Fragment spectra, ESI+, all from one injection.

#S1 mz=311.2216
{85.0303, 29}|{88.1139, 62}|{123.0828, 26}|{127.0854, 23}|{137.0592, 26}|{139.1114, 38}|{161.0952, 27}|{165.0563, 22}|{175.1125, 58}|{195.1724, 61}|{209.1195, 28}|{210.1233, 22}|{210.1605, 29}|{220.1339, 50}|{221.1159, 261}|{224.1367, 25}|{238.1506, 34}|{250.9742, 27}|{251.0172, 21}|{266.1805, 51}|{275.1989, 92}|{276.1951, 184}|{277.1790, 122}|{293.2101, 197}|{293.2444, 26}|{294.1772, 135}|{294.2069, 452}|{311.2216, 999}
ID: Best ion formula, uncertain: C18H31O4+. Retention 833 s.

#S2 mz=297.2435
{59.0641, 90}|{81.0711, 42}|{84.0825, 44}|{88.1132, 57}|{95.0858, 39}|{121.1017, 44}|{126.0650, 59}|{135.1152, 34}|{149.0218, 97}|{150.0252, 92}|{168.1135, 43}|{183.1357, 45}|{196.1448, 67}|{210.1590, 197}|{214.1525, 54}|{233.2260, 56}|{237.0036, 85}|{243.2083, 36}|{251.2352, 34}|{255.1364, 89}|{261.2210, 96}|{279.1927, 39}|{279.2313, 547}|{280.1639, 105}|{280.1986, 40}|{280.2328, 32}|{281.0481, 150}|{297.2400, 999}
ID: Low-mass fragments fit 121.1017 C9H13+, 95.0858 C7H11+, 88.1132 C5H14N+, 81.0711 C6H9+. Retention 860 s.

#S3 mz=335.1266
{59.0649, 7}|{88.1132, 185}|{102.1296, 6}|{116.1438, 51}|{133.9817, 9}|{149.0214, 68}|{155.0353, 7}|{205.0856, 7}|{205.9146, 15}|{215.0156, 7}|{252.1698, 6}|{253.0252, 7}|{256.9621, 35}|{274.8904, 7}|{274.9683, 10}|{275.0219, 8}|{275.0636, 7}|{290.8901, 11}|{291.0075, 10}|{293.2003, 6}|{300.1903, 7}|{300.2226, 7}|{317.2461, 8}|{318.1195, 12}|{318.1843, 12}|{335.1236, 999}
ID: Low-mass fragments fit 116.1438 C7H18N+, 88.1132 C5H14N+. Retention 874 s.

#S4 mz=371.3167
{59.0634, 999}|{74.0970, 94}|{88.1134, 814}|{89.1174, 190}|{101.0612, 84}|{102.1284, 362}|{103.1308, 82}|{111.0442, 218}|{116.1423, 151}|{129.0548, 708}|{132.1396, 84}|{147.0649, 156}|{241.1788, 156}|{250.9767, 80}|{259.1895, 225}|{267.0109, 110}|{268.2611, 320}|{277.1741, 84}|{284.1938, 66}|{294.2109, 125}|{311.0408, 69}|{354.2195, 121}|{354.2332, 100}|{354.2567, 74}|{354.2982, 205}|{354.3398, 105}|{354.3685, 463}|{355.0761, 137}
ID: Best ion formula, uncertain: C22H43O4+. Retention 881 s.

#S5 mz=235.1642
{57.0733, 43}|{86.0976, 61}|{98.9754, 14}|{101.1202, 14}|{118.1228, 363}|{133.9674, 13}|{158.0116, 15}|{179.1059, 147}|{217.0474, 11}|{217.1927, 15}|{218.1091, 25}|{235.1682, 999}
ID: Low-mass fragments fit 118.1228 C6H16NO+. Retention 891 s.

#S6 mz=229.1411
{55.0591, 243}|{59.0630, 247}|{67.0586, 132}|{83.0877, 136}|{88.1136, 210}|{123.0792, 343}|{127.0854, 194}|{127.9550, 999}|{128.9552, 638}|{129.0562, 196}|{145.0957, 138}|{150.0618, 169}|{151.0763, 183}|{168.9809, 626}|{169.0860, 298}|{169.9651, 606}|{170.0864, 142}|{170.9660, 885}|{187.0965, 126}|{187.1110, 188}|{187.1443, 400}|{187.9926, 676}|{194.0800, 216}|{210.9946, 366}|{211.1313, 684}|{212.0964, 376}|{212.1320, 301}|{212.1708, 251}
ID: Mass differences fit H2O to 211.1313. Retention 902 s.

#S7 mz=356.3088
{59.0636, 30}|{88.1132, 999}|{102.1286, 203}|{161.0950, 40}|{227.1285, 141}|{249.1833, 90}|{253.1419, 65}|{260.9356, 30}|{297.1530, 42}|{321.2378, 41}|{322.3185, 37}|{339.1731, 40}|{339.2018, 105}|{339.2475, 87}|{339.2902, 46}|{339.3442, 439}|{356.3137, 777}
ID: Low-mass fragments fit 102.1286 C6H16N+, 88.1132 C5H14N+. Retention 936 s.

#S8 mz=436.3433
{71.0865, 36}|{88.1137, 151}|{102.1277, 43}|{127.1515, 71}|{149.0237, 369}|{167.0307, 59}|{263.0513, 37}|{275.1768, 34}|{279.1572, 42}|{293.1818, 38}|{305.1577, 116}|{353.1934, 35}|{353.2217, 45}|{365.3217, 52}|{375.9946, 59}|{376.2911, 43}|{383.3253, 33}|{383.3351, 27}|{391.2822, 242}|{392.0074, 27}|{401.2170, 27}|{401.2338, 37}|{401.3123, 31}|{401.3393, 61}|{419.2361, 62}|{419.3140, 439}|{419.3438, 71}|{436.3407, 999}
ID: Low-mass fragments fit 102.1277 C6H16N+, 71.0865 C5H11+. Retention 937 s.

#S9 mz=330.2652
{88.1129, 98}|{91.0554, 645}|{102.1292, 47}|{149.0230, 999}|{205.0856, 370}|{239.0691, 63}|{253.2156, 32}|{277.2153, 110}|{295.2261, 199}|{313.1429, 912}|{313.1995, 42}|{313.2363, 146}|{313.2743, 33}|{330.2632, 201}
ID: The ion is C18H36NO4+. Retention 1003 s.

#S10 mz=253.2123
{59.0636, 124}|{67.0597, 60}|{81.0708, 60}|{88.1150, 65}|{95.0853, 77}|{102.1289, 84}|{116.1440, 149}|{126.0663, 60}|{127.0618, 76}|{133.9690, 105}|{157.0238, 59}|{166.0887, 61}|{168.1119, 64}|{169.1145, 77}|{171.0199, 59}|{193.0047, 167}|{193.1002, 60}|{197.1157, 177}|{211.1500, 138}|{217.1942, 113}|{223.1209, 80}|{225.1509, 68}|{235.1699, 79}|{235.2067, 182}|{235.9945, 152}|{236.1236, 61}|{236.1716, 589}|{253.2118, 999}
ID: Low-mass fragments fit 116.1440 C7H18N+, 102.1289 C6H16N+. Retention 1024 s.

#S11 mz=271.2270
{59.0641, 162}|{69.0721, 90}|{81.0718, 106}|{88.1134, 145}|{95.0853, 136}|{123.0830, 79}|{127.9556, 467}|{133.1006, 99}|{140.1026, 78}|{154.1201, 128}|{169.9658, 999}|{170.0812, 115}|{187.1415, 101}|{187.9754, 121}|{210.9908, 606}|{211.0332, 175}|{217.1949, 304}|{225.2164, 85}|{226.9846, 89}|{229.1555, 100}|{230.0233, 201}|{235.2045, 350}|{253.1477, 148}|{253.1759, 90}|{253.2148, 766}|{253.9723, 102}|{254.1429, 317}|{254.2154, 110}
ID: Mass differences fit 3 H2O to 217.1949. Low-mass fragments fit 95.0853 C7H11+. Retention 1033 s.

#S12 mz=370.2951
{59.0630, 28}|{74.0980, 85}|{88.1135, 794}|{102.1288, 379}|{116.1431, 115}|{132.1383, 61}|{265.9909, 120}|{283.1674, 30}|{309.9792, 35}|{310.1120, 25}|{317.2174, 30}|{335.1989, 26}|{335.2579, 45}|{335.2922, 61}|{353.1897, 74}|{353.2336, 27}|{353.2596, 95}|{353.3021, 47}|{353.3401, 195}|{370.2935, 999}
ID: Low-mass fragments fit 132.1383 C7H18NO+, 116.1431 C7H18N+, 102.1288 C6H16N+. Retention 1040 s.

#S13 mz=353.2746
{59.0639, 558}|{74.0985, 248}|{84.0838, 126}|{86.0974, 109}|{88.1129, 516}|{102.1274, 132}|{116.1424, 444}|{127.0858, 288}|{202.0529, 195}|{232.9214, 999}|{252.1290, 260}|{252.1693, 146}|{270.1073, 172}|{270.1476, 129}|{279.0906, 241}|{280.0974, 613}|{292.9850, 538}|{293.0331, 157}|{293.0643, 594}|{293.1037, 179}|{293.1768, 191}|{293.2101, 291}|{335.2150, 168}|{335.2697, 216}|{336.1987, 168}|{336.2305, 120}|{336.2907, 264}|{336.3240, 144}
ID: Low-mass fragments fit 116.1424 C7H18N+, 102.1274 C6H16N+, 88.1129 C5H14N+, 86.0974 C5H12N+. Retention 1046 s.

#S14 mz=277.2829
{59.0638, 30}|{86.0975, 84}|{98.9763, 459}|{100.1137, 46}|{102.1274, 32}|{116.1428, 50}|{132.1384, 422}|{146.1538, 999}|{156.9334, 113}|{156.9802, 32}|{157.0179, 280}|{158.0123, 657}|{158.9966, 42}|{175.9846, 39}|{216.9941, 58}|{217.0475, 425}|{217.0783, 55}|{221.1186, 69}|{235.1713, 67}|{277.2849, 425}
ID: Low-mass fragments fit 146.1538 C8H20NO+, 132.1384 C7H18NO+, 116.1428 C7H18N+. Retention 1055 s.

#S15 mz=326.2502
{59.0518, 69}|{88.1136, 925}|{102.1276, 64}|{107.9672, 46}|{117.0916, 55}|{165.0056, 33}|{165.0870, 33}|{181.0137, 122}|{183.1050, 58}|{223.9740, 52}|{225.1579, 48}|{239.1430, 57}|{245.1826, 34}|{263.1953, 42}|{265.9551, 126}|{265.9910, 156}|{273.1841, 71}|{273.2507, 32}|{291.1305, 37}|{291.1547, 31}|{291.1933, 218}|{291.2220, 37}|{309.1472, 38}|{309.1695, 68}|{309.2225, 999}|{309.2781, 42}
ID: Low-mass fragments fit 117.0916 C6H13O2+, 102.1276 C6H16N+. Retention 1059 s.

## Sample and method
Organism or sample type: Homo sapiens
Study design: Glioblastoma stem-like cells (GSC 8-11) were transduced with lentiviral shRNA against ACADM (two hairpins) or a scrambled control to see how lipid levels change when ACADM is knocked down. Each sample was split into four replicates for lipidomics.
Sample: material: cultured cells; genotype: scrambled shRNA control; strain: GSC 8-11
Data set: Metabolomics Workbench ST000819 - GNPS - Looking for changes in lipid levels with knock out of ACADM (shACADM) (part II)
Tags: Metabolomics Workbench, ST000819, MS analysis
Accession: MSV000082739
